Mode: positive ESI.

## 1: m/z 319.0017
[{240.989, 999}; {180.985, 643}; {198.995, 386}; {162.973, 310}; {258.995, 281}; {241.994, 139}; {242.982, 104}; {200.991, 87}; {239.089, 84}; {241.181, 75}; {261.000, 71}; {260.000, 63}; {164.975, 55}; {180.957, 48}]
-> Reads as iron adduct ion (FeC6H17NO8S+). Confidence 0.56. Observed at 0.4 min.

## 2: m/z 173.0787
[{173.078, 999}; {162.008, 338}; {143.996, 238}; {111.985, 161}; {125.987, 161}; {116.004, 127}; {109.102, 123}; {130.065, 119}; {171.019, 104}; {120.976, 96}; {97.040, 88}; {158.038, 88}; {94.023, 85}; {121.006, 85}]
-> Reads as inorganic or metal-containing ion. This scan alone may not settle the call. Confidence 0.66. Observed at 0.5 min.

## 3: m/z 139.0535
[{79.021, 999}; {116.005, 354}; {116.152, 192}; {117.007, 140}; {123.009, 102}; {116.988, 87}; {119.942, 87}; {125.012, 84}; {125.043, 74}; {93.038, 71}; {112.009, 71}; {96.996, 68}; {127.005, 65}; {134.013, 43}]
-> Ion formula probably C3H11N2O2S+. This scan alone may not settle the call. Confidence 0.82. Observed at 0.7 min.
Annotated peaks: 79.021: C2H7OS+ (loss of CH4N2O)

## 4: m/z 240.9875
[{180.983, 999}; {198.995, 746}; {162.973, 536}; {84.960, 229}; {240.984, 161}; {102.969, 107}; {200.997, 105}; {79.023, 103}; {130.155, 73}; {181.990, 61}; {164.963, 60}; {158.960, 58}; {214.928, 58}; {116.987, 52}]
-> Reads as inorganic or metal-containing ion. Confidence 0.80. Observed at 0.9 min.

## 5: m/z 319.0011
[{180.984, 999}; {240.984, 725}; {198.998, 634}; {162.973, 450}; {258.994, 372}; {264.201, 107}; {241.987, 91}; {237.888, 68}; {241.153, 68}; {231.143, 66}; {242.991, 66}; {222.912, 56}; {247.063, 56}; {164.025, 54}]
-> Reads as iron adduct ion (FeC6H17NO8S+). Confidence 0.56. Observed at 0.9 min.

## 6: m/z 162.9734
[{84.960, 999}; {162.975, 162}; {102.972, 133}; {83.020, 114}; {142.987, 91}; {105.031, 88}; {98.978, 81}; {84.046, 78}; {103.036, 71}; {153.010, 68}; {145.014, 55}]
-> Reads as inorganic or metal-containing ion. Confidence 0.80. Observed at 0.9 min.

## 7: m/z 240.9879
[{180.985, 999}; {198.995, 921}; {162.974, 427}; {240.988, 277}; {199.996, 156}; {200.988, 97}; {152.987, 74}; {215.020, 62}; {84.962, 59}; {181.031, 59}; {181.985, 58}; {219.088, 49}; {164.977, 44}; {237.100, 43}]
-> Reads as inorganic or metal-containing ion. Confidence 0.80. Observed at 1.4 min.

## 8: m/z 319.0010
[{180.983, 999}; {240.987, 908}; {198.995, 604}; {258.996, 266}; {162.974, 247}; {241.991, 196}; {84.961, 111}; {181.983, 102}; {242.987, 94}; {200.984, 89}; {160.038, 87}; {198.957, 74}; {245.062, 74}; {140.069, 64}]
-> Reads as iron adduct ion (FeC6H17NO8S+). Confidence 0.56. Observed at 1.5 min.

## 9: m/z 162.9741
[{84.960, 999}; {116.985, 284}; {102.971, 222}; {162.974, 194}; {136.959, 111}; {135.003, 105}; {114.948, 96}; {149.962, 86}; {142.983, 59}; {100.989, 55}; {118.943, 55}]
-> Reads as inorganic or metal-containing ion. This scan alone may not settle the call. Confidence 0.77. Observed at 1.5 min.

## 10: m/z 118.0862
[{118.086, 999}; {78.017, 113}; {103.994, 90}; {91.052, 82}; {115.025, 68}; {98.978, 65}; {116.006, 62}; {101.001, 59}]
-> Ion formula probably C5H12NO2+. Observed at 1.6 min.

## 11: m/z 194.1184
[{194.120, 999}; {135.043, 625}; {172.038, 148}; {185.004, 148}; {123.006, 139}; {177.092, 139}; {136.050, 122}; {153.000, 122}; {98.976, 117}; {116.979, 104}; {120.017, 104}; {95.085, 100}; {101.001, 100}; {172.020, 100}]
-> Formula candidates: C11H16NO2+ (score 0.19, explains 21%). Mass differences fit NH3 to 177.092. Fragments with one fitting formula: 95.085 C7H11+. Observed at 1.6 min.

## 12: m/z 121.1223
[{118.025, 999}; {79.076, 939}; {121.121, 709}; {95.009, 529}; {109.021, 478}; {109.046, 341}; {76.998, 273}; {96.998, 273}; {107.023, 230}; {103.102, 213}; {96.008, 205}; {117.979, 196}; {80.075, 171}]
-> Mass differences fit C3H6 to 79.076. Observed at 1.6 min.

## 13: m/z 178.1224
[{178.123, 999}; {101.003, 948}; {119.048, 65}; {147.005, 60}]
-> Ion formula probably C11H16NO+. This scan alone may not settle the call. Observed at 1.7 min.

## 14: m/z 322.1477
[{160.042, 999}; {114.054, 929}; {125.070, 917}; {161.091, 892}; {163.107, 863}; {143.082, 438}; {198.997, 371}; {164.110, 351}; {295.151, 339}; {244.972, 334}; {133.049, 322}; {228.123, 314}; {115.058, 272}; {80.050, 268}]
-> Fragments with one fitting formula: 114.054 C5H8NO2+. Observed at 1.8 min.

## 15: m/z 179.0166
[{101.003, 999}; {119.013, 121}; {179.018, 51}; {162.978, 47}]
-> Ion formula probably C4H12NaO2S2+. This ion alone may not settle the call. Confidence 0.79. Observed at 1.9 min.
Annotated peaks: 179.018: C4H12NaO2S2+ precursor; 101.003: C2H6NaOS+ (loss of C2H6OS)

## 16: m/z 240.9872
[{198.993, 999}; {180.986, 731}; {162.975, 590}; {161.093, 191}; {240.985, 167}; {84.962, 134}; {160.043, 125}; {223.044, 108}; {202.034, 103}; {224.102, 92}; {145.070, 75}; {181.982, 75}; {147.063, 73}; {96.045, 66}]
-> Reads as inorganic or metal-containing ion. This scan alone may not settle the call. Confidence 0.78. Observed at 1.9 min.

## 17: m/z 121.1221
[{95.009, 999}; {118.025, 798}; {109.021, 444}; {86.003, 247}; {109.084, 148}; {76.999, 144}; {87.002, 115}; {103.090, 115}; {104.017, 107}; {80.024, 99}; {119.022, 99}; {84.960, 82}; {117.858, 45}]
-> Ion formula probably C6H17O2+. This ion alone may not settle the call. Much of the strong signal is not assigned to this ion. Observed at 2.2 min.

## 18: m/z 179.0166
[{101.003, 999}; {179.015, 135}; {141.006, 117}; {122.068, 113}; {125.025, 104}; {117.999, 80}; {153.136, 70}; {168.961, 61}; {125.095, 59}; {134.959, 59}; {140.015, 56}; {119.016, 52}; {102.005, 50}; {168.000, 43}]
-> Ion formula probably C4H12NaO2S2+. This scan alone may not settle the call. Confidence 0.69. Observed at 2.3 min.
Annotated peaks: 179.015: C4H12NaO2S2+ precursor; 101.003: C2H6NaOS+ (loss of C2H6OS)

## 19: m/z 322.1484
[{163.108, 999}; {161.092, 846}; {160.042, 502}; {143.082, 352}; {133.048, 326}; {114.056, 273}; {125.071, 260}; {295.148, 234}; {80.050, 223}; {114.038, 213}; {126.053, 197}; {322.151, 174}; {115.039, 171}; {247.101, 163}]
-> Fragments with one fitting formula: 125.071 C6H9N2O+, 114.056 C5H8NO2+, 80.050 C5H6N+. Observed at 2.4 min.

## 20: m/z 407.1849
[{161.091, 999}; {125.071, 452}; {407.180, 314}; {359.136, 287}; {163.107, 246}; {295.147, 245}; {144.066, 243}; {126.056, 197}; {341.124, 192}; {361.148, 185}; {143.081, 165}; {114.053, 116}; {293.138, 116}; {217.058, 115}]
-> Fragments with one fitting formula: 163.107 C6H15N2O3+, 144.066 C6H10NO3+, 143.081 C6H11N2O2+, 126.056 C6H8NO2+, 125.071 C6H9N2O+. Observed at 2.4 min.

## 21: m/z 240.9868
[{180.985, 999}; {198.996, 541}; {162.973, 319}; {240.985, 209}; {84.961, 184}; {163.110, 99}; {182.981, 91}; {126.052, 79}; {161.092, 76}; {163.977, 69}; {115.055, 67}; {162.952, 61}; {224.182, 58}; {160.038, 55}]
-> Reads as inorganic or metal-containing ion. Confidence 0.80. Observed at 2.5 min.

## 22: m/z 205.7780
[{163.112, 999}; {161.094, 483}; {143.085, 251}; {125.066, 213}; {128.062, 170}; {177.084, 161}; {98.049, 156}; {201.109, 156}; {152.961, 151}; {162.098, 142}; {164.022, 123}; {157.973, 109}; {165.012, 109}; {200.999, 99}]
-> Unknown. Observed at 2.6 min.

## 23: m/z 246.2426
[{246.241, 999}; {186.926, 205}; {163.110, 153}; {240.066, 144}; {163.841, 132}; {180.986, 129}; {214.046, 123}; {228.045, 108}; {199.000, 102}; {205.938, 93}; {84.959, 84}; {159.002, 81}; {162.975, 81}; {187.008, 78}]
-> Ion formula probably C14H32NO2+. Much of the strong signal is not assigned to this ion. Observed at 2.8 min.

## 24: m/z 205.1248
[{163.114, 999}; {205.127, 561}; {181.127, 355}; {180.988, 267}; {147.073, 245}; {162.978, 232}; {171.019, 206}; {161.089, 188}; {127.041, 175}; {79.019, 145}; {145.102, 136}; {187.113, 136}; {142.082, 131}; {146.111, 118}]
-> Mass differences fit C2H2O to 163.114, C2H4O2 to 145.102. Observed at 2.8 min.

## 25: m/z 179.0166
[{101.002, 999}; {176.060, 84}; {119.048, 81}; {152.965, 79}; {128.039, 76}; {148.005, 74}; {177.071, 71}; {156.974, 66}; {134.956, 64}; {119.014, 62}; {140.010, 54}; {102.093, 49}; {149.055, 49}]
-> The ion is C4H12NaO2S2+. This scan alone may not settle the call. Confidence 0.90. Observed at 2.9 min.
Annotated peaks: 101.002: C2H6NaOS+ (loss of C2H6OS)

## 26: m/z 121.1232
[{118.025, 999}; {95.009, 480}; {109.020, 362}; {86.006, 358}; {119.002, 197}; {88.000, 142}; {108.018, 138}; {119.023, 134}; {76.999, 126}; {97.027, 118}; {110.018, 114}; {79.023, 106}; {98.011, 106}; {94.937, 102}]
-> Unassigned. Observed at 2.9 min.

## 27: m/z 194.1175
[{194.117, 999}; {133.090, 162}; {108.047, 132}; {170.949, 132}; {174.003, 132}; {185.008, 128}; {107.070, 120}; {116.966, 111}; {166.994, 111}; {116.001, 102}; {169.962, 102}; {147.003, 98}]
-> Ion formula probably C11H16NO2+. Observed at 2.9 min.

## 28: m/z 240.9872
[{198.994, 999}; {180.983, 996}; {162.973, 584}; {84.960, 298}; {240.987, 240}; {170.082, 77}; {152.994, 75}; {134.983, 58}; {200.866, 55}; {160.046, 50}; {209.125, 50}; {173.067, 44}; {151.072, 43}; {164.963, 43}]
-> Reads as inorganic or metal-containing ion. Confidence 0.80. Observed at 3.3 min.

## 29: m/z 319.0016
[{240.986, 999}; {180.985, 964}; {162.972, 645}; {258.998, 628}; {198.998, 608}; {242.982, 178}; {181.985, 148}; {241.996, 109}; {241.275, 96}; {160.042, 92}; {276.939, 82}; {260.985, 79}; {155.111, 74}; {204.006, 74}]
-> Reads as iron adduct ion (FeC6H17NO8S+). Confidence 0.56. Observed at 3.3 min.

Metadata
Mass spectrometer: maXis
Run type: blank
Project: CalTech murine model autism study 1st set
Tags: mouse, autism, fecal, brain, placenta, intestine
